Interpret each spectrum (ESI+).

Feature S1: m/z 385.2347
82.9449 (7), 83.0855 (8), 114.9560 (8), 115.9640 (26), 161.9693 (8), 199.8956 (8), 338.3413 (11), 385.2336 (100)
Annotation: Composition C22H34NaO4+; not identified further. This ion alone may not settle the call. Retention 9.0 min.

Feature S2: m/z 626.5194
57.0703 (95, C4H9+), 59.0496 (25, C3H7O+), 69.0702 (9, C5H9+), 71.0858 (100, C5H11+), 73.0650 (9, C4H9O+), 83.0856 (7, C6H11+), 85.1012 (87, C6H13+), 86.1046 (2), 87.0441 (10, C4H7O2+), 87.0804 (11, C5H11O+), 89.0597 (53), 97.1011 (19, C7H13+), 99.1167 (14, C7H15+), 111.1167 (14, C8H15+), 113.1323 (10, C8H17+), 117.0909 (20, C6H13O2+), 127.1481 (4), 133.0857 (10), 169.1953 (9, C12H25+), 175.1326 (11, C9H19O3+), 191.1279 (2), 213.2212 (13, C14H29O+), 257.2476 (6, C16H33O2+), 301.2730 (31, C18H37O3+), 447.3449 (5)
Annotation: Tentatively CCCCCCCCCCCCCCOCC(C)OCC(C)OCC(C)OCCOCCOCCOCCOCCO or a related isomer (C33H68O9, [M+NH4]+). Class: Organooxygen compounds. Retention 9.0 min.

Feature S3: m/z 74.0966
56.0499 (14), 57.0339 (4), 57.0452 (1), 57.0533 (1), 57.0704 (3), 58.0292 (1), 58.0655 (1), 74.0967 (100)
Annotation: Tentative composition C4H12N+. Retention 9.0 min.

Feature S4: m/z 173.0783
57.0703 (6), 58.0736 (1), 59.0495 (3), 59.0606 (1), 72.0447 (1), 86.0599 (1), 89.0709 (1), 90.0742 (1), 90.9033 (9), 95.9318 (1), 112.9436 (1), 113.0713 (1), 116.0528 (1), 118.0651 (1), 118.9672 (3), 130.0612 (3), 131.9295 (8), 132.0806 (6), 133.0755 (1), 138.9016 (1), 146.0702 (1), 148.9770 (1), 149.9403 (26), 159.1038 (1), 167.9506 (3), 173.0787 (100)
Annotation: Reads as inorganic or metal-containing ion. A better scan would help confirm this. Retention 9.0 min.

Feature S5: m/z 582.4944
57.0338 (3), 57.0703 (37, C4H9+), 59.0496 (16, C3H7O+), 69.0701 (3), 71.0857 (32, C5H11+), 73.0650 (6, C4H9O+), 85.1012 (24, C6H13+), 87.0439 (7, C4H7O2+), 87.0803 (3), 89.0597 (100), 97.1012 (4, C7H13+), 99.1167 (3), 107.0702 (2), 117.0908 (6, C6H13O2+), 129.0912 (3), 131.1065 (19, C7H15O2+), 147.1017 (3), 257.2471 (16, C16H33O2+), 315.2887 (10, C19H39O3+)
Annotation: Likely formula C31H64O8 ([M+NH4]+, ion C31H68NO8+). Class: Organooxygen compounds. Retention 9.1 min.
Ranked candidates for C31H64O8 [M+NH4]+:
- CCCCCCCCCCCCOCC(C)OCC(C)OCC(C)OCC(C)OCC(C)OCCOCCO 9%
- CCCCCCCCCCCCCOCC(C)OCC(C)OCC(C)OCC(C)OCCOCCOCCO 4%
- other 87%

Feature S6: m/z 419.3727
57.0339 (3), 57.0703 (100, C4H9+), 58.0735 (3), 59.0495 (52, C3H7O+), 69.0702 (3), 71.0857 (95, C5H11+), 72.0891 (3), 85.1012 (64, C6H13+), 86.1048 (2), 99.1169 (8, C7H15+), 113.1325 (3), 117.0909 (17, C6H13O2+), 227.2375 (4)
Annotation: Tentatively CCCCCCCCCCCCOCC(C)OCC(C)OCC(C)OCC(C)O or a related isomer (C24H50O5, [M+H]+). Class: Organooxygen compounds. Retention 9.1 min.
Ranked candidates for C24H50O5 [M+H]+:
- CCCCCCCCCCCCOCC(C)OCC(C)OCC(C)OCC(C)O 55%
- 2-[2-[2-(2-dodecoxypropoxy)propoxy]propoxy]propan-1-ol, CCCCCCCCCCCCOC(C)COC(C)COC(C)COC(C)CO 20%
- other 25%

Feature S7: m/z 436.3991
57.0342 (3), 57.0703 (98, C4H9+), 59.0495 (52, C3H7O+), 71.0858 (100, C5H11+), 85.1012 (61, C6H13+), 99.0446 (3), 99.1165 (12, C7H15+), 113.1326 (5, C8H17+), 113.9301 (3), 117.0911 (23, C6H13O2+), 165.0997 (3), 169.1951 (5, C12H25+), 218.0264 (3), 227.2373 (11, C15H31O+), 285.2788 (14), 331.1772 (4), 419.3725 (4, C24H51O5+ loss of NH3)
Annotation: Tentatively CCCCCCCCCCCCOCC(C)OCC(C)OCC(C)OCC(C)O or a related isomer (C24H50O5, [M+NH4]+). Class: Organooxygen compounds. Retention 9.1 min.
Ranked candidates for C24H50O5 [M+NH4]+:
- CCCCCCCCCCCCOCC(C)OCC(C)OCC(C)OCC(C)O 56%
- 2-[2-[2-(2-dodecoxypropoxy)propoxy]propoxy]propan-1-ol, CCCCCCCCCCCCOC(C)COC(C)COC(C)COC(C)CO 21%
- other 23%

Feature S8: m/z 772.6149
55.0546 (3), 57.0340 (2), 57.0703 (100, C4H9+), 59.0495 (17, C3H7O+), 69.0702 (4, C5H9+), 71.0858 (88, C5H11+), 73.0650 (19, C4H9O+), 83.0856 (7, C6H11+), 85.1012 (71, C6H13+), 87.0442 (12, C4H7O2+), 87.0805 (7, C5H11O+), 89.0597 (89, C4H9O2+), 97.1012 (15, C7H13+), 99.1167 (14, C7H15+), 111.1167 (11, C8H15+), 113.1325 (7, C8H17+), 117.0910 (33, C6H13O2+), 131.1065 (9, C7H15O2+), 133.0859 (17, C6H13O3+), 169.1946 (4), 175.1326 (8, C9H19O3+), 177.1124 (7, C8H17O4+), 213.2206 (8, C14H29O+), 221.1401 (3), 257.2471 (11, C16H33O2+), 301.2720 (15), 447.3472 (3)
Annotation: Tentatively CCCCCCCCCCCCCCCCCCOCCOCCOCCOCCOCCOCCOCCOCCOCCOCCOCCO or a related isomer (C40H82O12, [M+NH4]+). Class: Organooxygen compounds. Retention 9.1 min.
Ranked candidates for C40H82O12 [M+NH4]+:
- CCCCCCCCCCCCCCCCCCOCCOCCOCCOCCOCCOCCOCCOCCOCCOCCOCCO 57%
- other 43%

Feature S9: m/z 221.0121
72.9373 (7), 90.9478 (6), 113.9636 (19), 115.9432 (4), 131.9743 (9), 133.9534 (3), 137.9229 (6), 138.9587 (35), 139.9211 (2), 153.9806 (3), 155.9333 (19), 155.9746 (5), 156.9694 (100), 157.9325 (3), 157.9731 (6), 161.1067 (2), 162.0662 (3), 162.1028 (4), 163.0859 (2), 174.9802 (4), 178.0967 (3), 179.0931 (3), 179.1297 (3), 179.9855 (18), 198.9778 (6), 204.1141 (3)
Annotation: Reads as inorganic or metal-containing ion. Retention 9.1 min.

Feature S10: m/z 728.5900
57.0703 (40, C4H9+), 59.0495 (16, C3H7O+), 69.0703 (3), 71.0857 (43, C5H11+), 73.0650 (9, C4H9O+), 85.1012 (30, C6H13+), 87.0440 (7, C4H7O2+), 89.0597 (100), 97.1010 (2), 99.1168 (4, C7H15+), 111.1165 (2), 113.1325 (3), 117.0907 (8, C6H13O2+), 131.1064 (12, C7H15O2+), 169.1940 (3), 175.1328 (3), 177.1120 (11), 257.2466 (18, C16H33O2+)
Annotation: Tentatively CCCCCCCCCCCCCCCCCCOCCOCCOCCOCCOCCOCCOCCOCCOCCOCCO or a related isomer (C38H78O11, [M+NH4]+). Class: Organooxygen compounds. Retention 9.1 min.
Ranked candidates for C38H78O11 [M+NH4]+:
- CCCCCCCCCCCCCCCCCCOCCOCCOCCOCCOCCOCCOCCOCCOCCOCCO 67%
- other 33%

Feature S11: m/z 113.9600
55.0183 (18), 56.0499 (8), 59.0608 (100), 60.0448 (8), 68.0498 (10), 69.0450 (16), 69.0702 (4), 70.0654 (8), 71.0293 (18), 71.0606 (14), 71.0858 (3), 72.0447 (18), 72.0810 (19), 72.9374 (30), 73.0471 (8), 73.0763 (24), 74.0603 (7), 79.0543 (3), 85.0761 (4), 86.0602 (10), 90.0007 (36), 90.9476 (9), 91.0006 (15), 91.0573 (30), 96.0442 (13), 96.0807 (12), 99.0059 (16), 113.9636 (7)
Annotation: Unassigned. Retention 9.1 min.

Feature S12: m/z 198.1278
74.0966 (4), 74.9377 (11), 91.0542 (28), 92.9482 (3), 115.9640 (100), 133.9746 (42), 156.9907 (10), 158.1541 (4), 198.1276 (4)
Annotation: Composition C14H16N+; not identified further. Much of the strong signal is not assigned to this ion. Retention 9.1 min.

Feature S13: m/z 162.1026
72.9373 (10), 81.0447 (8, C4H5N2+ loss of C5H7N), 82.0651 (8, C5H8N+ loss of C4H4N2), 94.0649 (4, C6H8N+ loss of C3H4N2), 105.0333 (4), 109.0758 (3, C6H9N2+ loss of C3H3N), 113.9636 (42), 121.0758 (13, C7H9N2+ loss of C2H3N), 121.9568 (13), 122.0711 (59, C6H8N3+ loss of C3H4), 122.0960 (3, C8H12N+ loss of CN2), 123.0550 (8), 123.0666 (7), 123.0787 (24, C6H9N3+•), 123.0919 (15, C7H11N2+ loss of C2HN), 124.0991 (3), 131.9745 (18), 135.0914 (12, C8H11N2+ loss of HCN), 136.0766 (4), 136.0864 (26, C7H10N3+ loss of C2H2), 139.9668 (3), 140.0815 (10), 140.9729 (13), 145.0750 (3, C9H9N2+ loss of NH3), 146.0601 (3), 146.0708 (18, C8H8N3+ loss of CH4), 147.0916 (16), 162.1025 (100, C9H12N3+ precursor)
Annotation: Tentative composition C9H12N3+. Retention 9.1 min.

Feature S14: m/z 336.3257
55.0547 (23, C4H7+), 57.0703 (17, C4H9+), 67.0545 (32, C5H7+), 69.0702 (62, C5H9+), 71.0858 (15, C5H11+), 81.0700 (86, C6H9+), 83.0856 (54, C6H11+), 93.0699 (15, C7H9+), 95.0855 (87, C7H11+), 97.1012 (53, C7H13+), 100.0758 (14, C5H10NO+), 107.0855 (17, C8H11+), 109.1011 (60, C8H13+), 111.1169 (24, C8H15+), 114.0912 (14, C6H12NO+), 121.1012 (23, C9H13+), 123.1167 (38, C9H15+), 128.1069 (16, C7H14NO+), 133.1010 (18, C10H13+), 135.1169 (27, C10H15+), 137.1324 (14, C10H17+ loss of C12H25NO), 147.1164 (14, C11H15+ loss of C11H27NO), 149.1326 (17, C11H17+ loss of C11H25NO), 163.1480 (12, C12H19+ loss of C10H23NO), 175.1482 (13, C13H19+ loss of C9H23NO), 301.2884 (39, C22H37+ loss of H2O + NH3), 319.2993 (100, C22H39O+ loss of NH3), 336.3253 (54, C22H42NO+ precursor)
Annotation: A weak lead: FA 22:2 amide, C22H41NO, [M+H]+. Retention 9.2 min.

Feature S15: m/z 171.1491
55.0546 (5, C4H7+ loss of C5H12N2O), 57.0703 (30, C4H9+ loss of C5H10N2O), 59.0607 (3), 59.9907 (10), 72.0446 (57, C3H6NO+ loss of C6H13N), 72.9373 (10), 83.0856 (14, C6H11+ loss of C3H8N2O), 88.9321 (3), 88.9386 (3), 89.0710 (86, C3H9N2O+ loss of C6H10), 90.0744 (3), 90.9477 (4), 99.9480 (3), 106.9493 (3), 116.0527 (9), 116.9718 (11), 117.9585 (2), 128.9506 (3), 129.9657 (3), 130.0609 (8), 130.1591 (9), 130.9665 (5), 139.9879 (3), 147.9689 (5), 148.9772 (12), 171.1492 (100, C9H19N2O+ precursor)
Annotation: Tentatively 3-Cyclohexyl-1,1-dimethylurea, CN(C)C(=O)NC1CCCCC1 (C9H18N2O, [M+H]+). Retention 9.2 min.
Ranked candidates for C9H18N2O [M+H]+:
- 3-Cyclohexyl-1,1-dimethylurea, CN(C)C(=O)NC1CCCCC1 52%
- other 48%

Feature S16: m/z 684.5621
55.0547 (2), 57.0339 (2), 57.0703 (95, C4H9+), 59.0496 (25, C3H7O+), 69.0702 (8, C5H9+), 71.0858 (100, C5H11+), 73.0650 (10, C4H9O+), 83.0857 (9, C6H11+), 85.1012 (74, C6H13+), 87.0441 (9, C4H7O2+), 87.0806 (10, C5H11O+), 89.0597 (55), 97.1011 (20, C7H13+), 99.1167 (15, C7H15+), 111.1168 (14, C8H15+), 113.1324 (10, C8H17+), 117.0910 (21, C6H13O2+), 127.1481 (5, C9H19+), 131.0698 (3), 133.0859 (8), 169.1950 (10, C12H25+), 175.1328 (12, C9H19O3+), 213.2212 (13, C14H29O+), 257.2477 (7, C16H33O2+), 301.2730 (24, C18H37O3+), 302.2764 (2), 359.3152 (2), 447.3481 (2)
Annotation: Likely formula C36H74O10 ([M+NH4]+, ion C36H78NO10+). Class: Organooxygen compounds. Retention 9.2 min.
Ranked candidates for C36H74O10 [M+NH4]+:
- CCCCCCCCCCCCOCC(C)OCC(C)OCC(C)OCC(C)OCC(C)OCC(C)OCCOCCOCCO 23%
- CCCCCCCCCCCCCCCCCCOCCOCCOCCOCCOCCOCCOCCOCCOCCO 6%
- CCCCCCCCCCCCCCOCC(C)OCC(C)OCC(C)OCC(C)OCCOCCOCCOCCOCCO 4%
- other 67%

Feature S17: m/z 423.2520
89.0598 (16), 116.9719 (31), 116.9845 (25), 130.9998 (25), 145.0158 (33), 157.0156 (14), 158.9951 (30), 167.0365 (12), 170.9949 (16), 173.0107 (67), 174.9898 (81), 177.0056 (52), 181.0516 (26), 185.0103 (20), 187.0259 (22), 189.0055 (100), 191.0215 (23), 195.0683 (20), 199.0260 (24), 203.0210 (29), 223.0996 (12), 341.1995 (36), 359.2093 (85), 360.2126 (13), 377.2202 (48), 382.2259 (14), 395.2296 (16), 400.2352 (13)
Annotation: Low-mass fragments fit 89.0598 C4H9O2+. Retention 9.2 min.

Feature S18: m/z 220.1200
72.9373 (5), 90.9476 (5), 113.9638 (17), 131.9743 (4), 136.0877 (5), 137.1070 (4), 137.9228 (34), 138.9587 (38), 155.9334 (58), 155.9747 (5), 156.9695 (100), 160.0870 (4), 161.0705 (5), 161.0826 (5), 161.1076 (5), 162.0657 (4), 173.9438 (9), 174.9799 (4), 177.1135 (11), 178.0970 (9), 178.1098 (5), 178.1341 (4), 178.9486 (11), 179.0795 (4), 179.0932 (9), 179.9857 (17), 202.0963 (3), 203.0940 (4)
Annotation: Losses from the precursor: HNCO to 177.1135. Low-mass fragments fit 161.1076 C10H13N2+. Retention 9.2 min.

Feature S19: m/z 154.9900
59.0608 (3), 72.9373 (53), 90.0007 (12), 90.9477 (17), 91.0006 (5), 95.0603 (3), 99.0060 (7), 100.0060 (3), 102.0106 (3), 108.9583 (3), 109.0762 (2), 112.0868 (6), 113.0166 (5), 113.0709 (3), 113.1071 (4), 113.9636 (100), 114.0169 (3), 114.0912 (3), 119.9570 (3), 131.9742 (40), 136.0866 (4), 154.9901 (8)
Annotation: Reads as inorganic or metal-containing ion. Retention 9.2 min.

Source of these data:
Source given for the study: food fermentation metagenome
Instrument: Q Exactive
Preparation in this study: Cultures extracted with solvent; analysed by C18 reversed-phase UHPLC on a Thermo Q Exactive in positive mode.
Sample metadata: treatment: monoculture; method: C18 RP-UHPLC positive, Q Exactive
Project: cheese cultures - Jan 2018
Keywords: cheese, bacteria, fungi, untargeted
